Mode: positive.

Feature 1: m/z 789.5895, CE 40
- small: 60.0816 [C3H10N+]; 67.0550 [C5H7+]; 79.0548 [C6H7+]; 81.0704 [C6H9+]; 91.0546 [C7H7+]; 185.0764
- medium: 86.0969 [C5H12N+]; 124.9998 [C2H6O4P+]; 648.5080
- large: 184.0730
What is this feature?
Tentatively the lipid SM 41:7;O2 (C46H81N2O6P, [M+H]+). (p = 0.56) The spectrum may be mixed. Observed at 372 s.

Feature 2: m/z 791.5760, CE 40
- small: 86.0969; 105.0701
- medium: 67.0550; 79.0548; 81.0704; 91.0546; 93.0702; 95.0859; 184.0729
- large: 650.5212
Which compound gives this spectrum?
Probably PC O-38:7, C46H80NO7P, as [M+H]+. What was isolated is the M+1 isotope of that ion. (p = 0.88) The spectrum may be mixed. Observed at 372 s.

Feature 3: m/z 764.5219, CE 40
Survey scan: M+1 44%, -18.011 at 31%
- medium: 67.0550 [C5H7+]; 79.0548 [C6H7+]; 81.0704 [C6H9+]; 86.0969 [C5H12N+]; 91.0546 [C7H7+]; 93.0703 [C7H9+]; 95.0859 [C7H11+]; 339.2886 [C21H39O3+]
- large: 184.0730; 623.5021
Best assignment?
Tentative composition C43H75NO8P+. Likely class: Glycerophospholipids. (p = 0.76). Observed at 374 s.

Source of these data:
Source: Mus musculus
MS platform: Thermo Q Exactive Plus Orbitrap
Run details: method: positive ion mode, reversed phase C18; treatment: transverse aortic constriction; time: 2 weeks post-surgery; genotype: Fgf21 floxed control (wild type); material: heart; sample source: Heart
Study: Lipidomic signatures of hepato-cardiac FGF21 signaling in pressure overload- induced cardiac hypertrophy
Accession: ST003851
